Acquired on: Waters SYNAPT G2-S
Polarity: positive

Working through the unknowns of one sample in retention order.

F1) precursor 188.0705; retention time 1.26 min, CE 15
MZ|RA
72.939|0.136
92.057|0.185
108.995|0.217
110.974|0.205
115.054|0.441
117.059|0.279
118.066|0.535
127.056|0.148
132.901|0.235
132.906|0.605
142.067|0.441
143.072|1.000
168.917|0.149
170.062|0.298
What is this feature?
The ion is C11H10NO2+. This scan alone may not settle the call.

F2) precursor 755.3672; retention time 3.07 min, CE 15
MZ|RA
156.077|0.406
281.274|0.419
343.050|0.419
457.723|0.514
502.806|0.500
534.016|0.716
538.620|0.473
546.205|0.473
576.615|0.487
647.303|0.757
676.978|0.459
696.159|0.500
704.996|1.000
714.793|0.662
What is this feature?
No annotation. The spectrum may be mixed.

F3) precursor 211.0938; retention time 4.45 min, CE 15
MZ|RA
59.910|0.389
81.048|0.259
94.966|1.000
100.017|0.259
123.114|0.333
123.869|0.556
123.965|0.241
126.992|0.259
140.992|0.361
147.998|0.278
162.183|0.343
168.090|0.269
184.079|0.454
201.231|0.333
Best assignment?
Precursor loses HNCO to 168.090.

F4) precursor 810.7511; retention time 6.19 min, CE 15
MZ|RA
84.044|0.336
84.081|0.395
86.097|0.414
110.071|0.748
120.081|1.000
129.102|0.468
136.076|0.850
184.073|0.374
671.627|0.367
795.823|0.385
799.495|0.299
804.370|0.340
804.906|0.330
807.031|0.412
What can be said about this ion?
Not annotated. The spectrum may be mixed.

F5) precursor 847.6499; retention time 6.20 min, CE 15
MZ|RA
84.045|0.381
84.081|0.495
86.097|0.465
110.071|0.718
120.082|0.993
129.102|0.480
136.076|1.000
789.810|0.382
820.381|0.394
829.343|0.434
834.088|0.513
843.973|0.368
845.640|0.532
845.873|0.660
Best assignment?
Not annotated. The spectrum may be mixed.

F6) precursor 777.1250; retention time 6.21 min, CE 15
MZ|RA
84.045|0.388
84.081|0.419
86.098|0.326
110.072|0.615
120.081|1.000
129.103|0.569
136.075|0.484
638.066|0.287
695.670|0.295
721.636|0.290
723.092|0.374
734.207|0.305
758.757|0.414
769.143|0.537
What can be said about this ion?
Unassigned. The spectrum may be mixed.

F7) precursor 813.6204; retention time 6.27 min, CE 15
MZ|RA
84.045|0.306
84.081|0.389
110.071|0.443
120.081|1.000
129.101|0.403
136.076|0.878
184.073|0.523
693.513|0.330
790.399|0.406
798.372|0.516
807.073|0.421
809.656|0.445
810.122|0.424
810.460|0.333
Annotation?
Unassigned. The spectrum may be mixed.

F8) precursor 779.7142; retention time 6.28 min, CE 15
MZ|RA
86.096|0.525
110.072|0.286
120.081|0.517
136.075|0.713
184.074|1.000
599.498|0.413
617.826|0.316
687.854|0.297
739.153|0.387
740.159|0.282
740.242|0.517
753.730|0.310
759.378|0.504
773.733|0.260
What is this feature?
Unknown. The spectrum may be mixed.

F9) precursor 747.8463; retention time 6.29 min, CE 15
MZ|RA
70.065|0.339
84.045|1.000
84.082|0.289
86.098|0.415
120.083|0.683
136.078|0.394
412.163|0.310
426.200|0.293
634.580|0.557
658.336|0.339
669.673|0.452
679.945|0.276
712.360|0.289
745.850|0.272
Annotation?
Not annotated. The spectrum may be mixed.

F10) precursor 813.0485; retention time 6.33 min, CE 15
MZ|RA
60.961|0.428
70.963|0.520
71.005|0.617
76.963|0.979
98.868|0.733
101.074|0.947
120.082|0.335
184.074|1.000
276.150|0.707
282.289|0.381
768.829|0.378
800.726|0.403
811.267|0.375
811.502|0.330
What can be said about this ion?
No annotation. The spectrum may be mixed.

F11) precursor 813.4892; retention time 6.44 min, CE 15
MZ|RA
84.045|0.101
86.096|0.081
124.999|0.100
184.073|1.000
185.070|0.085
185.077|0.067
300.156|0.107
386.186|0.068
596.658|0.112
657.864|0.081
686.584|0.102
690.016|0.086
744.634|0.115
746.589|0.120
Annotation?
No annotation. The spectrum may be mixed.

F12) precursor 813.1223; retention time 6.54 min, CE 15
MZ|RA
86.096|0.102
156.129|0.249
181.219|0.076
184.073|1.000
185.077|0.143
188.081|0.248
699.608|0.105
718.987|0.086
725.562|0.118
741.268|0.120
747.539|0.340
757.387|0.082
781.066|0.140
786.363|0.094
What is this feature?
No annotation. The spectrum may be mixed.

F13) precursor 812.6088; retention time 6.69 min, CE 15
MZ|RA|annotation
86.096|0.150|C5H12N+
110.072|0.049|
120.081|0.042|C8H10N+
125.001|0.101|C2H6O4P+
184.073|1.000|C5H15NO4P+
185.080|0.048|C9H13O4+
701.343|0.057|
752.526|0.043|
758.373|0.033|
767.013|0.037|
786.757|0.032|
788.587|0.062|
807.863|0.042|
812.611|0.082|C46H87NO8P+ (precursor)
Identity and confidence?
Likely formula C46H86NO8P ([M+H]+, ion C46H87NO8P+). Class: Glycerophospholipids. The spectrum may be mixed.

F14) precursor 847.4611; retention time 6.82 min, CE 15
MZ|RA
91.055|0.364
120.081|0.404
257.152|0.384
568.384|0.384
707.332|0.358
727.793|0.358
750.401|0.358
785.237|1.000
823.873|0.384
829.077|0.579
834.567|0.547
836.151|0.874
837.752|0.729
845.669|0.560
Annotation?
Unknown. The spectrum may be mixed.

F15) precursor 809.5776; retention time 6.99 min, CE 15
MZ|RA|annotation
60.081|0.037|
86.097|0.069|C5H12N+
124.999|0.059|
145.062|0.031|
184.073|1.000|C5H15NO4P+
185.076|0.046|
370.119|0.027|
499.226|0.035|
625.507|0.069|
739.957|0.040|
740.993|0.036|
783.594|0.026|
794.622|0.027|
809.572|0.083|C45H82N2O8P+ (precursor)
Identity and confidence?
Ion formula probably C45H82N2O8P+. This scan alone may not settle the call. The spectrum may be mixed.
